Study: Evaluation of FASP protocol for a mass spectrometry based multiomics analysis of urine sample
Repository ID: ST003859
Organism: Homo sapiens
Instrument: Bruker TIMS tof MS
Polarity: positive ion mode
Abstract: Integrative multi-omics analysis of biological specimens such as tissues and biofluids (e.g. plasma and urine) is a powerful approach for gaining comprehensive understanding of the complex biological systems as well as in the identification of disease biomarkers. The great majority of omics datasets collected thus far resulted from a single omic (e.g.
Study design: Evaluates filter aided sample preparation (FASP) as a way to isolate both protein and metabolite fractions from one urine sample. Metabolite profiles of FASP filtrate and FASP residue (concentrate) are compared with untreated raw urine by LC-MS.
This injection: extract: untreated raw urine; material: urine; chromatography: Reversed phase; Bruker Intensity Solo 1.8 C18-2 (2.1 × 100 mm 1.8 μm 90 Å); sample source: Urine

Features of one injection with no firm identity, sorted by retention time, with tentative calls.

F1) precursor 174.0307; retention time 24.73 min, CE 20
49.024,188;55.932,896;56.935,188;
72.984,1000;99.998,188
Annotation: Likely inorganic or metal-containing ion. Estimated probability 0.65.

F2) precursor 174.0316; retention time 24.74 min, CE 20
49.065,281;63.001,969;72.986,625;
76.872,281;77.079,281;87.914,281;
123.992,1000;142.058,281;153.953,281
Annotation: Likely inorganic or metal-containing ion. This scan alone may not settle the call. Estimated probability 0.76.

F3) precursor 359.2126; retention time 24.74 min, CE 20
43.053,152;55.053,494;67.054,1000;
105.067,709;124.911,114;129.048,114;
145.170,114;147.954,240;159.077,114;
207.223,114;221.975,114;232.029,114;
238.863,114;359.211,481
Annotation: Ion formula probably C20H32NaO4+. This scan alone may not settle the call. Estimated probability 0.79.

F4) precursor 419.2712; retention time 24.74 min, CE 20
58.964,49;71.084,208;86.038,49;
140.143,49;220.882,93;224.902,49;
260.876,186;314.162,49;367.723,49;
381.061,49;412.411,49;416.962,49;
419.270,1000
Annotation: Fragments with one fitting formula: 140.143 C9H18N+, 71.084 C5H11+.

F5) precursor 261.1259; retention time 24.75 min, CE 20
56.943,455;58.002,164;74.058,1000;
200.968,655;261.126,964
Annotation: Ion formula probably C10H22NaO6+. Another ion of the same compound would help confirm this.

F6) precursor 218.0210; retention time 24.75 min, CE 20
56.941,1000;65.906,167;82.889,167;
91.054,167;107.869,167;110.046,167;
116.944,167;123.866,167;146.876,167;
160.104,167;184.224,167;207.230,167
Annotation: Likely inorganic or metal-containing ion. Estimated probability 0.65.

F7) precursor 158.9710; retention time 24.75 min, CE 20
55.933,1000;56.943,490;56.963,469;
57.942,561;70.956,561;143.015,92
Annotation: Likely inorganic or metal-containing ion. Estimated probability 0.80.

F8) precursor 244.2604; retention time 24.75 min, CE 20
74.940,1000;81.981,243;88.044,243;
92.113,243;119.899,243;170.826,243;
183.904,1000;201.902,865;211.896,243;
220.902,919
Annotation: The ion is C15H34NO+. This scan alone may not settle the call. Much of the strong signal is not assigned to this ion.

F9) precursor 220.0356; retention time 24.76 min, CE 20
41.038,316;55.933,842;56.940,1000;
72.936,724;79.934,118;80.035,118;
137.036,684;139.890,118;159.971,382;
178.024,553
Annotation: Likely inorganic or metal-containing ion. Estimated probability 0.65.

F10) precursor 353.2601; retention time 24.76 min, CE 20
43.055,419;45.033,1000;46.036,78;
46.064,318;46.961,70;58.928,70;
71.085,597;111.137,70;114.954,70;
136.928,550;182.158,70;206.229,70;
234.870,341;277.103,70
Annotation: Fragments with one fitting formula: 71.085 C5H11+, 45.033 C2H5O+, 43.055 C3H7+.

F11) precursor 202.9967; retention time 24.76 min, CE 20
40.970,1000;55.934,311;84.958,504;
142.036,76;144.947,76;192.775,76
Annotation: Likely inorganic or metal-containing ion. Estimated probability 0.65.

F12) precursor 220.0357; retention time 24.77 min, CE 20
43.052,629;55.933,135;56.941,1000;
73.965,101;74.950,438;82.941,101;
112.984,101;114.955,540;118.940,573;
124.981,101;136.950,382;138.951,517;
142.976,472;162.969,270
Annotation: Likely inorganic or metal-containing ion. Estimated probability 0.65.

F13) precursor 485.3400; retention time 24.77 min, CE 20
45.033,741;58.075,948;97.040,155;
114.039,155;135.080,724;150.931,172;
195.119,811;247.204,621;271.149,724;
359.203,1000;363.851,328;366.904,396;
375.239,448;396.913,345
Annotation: Fragments with one fitting formula: 97.040 C4H5N2O+, 45.033 C2H5O+.

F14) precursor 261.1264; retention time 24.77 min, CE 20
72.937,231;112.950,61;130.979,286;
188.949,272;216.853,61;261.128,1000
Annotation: Ion formula probably C10H22NaO6+. Another ion of the same compound would help confirm this.

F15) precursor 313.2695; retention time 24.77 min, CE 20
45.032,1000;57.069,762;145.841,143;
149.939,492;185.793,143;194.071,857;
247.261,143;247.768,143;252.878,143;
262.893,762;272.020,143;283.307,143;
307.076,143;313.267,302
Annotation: Fragments with one fitting formula: 57.069 C4H9+, 45.032 C2H5O+.

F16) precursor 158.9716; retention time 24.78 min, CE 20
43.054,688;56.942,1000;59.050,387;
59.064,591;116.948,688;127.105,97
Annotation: Likely inorganic or metal-containing ion. This scan alone may not settle the call. Estimated probability 0.78.

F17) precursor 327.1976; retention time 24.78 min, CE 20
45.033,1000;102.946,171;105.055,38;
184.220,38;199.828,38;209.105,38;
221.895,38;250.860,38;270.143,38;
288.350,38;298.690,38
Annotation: Fragments with one fitting formula: 45.033 C2H5O+. Formula candidates: C14H31O8+ 0.11.

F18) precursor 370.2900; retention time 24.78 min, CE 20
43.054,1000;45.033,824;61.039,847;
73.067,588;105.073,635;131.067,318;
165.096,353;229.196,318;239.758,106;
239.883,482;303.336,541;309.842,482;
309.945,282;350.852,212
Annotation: Fragments with one fitting formula: 45.033 C2H5O+, 43.054 C3H7+.

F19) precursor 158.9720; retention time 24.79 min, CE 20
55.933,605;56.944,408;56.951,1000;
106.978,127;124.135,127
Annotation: Likely inorganic or metal-containing ion. This scan alone may not settle the call. Estimated probability 0.78.

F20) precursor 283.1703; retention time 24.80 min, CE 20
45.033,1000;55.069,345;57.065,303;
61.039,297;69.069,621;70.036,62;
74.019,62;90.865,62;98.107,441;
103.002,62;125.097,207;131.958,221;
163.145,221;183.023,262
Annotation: Likely formula C12H26O7 ([M+H]+, ion C12H27O7+). This scan alone may not settle the call. Estimated probability 0.85. The spectrum may be mixed.
Candidates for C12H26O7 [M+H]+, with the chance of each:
  Hexaethylene glycol, OCCOCCOCCOCCOCCOCCO, p=23%
  other, p=77%

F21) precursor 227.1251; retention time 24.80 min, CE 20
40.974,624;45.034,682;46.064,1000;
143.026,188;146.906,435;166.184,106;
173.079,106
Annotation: Fragments with one fitting formula: 46.064 C2H8N+, 45.034 C2H5O+.

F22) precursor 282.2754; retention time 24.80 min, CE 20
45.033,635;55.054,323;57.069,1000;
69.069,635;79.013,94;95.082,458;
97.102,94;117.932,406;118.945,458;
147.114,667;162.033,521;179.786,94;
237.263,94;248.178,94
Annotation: Fragments: 147.114 C11H15+, 57.069 C4H9+. Ion formula probably C18H36NO+. Estimated probability 0.79.

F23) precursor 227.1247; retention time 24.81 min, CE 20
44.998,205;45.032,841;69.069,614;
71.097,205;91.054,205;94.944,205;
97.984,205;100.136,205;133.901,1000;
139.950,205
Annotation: Fragments with one fitting formula: 69.069 C5H9+, 45.032 C2H5O+.

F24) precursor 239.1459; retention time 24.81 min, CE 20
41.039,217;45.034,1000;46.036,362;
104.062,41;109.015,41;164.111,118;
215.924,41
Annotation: [M+H]+ of C10H22O6, probably pentaethylene glycol, OCCOCCOCCOCCOCCO. Likely class: Organooxygen compounds. This scan alone may not settle the call. Estimated probability 0.72.
Candidates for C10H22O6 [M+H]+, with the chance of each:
  pentaethylene glycol, OCCOCCOCCOCCOCCO, p=72%
  other, p=28%

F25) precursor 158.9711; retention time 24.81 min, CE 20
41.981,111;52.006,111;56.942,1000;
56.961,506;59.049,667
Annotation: Likely inorganic or metal-containing ion. This scan alone may not settle the call. Estimated probability 0.78.

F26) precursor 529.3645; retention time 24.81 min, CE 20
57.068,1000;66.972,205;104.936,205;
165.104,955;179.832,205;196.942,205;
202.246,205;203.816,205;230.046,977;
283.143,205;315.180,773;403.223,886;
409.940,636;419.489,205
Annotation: Fragments with one fitting formula: 57.068 C4H9+. Formula candidates: C29H54O6P+ 0.20.

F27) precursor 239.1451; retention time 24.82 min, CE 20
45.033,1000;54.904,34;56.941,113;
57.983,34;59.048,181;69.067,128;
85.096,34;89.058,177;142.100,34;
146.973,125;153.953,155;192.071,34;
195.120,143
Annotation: Assigned ions: 195.120 C8H19O5+, 89.058 C4H9O2+, 59.048 C3H7O+, 45.033 C2H5O+. Likely pentaethylene glycol, OCCOCCOCCOCCOCCO or a close isomer (C10H22O6, [M+H]+). Likely class: Organooxygen compounds. Estimated probability 0.82.
Candidates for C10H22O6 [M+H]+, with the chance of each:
  pentaethylene glycol, OCCOCCOCCOCCOCCO, p=36%
  other, p=64%

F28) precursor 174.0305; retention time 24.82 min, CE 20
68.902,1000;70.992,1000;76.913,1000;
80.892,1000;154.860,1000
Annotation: Likely inorganic or metal-containing ion. Estimated probability 0.65.

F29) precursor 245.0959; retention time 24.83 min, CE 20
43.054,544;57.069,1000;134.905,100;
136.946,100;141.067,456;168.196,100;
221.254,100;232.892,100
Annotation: Fragments with one fitting formula: 57.069 C4H9+, 43.054 C3H7+. Formula candidates: C18H13O+ 0.55.
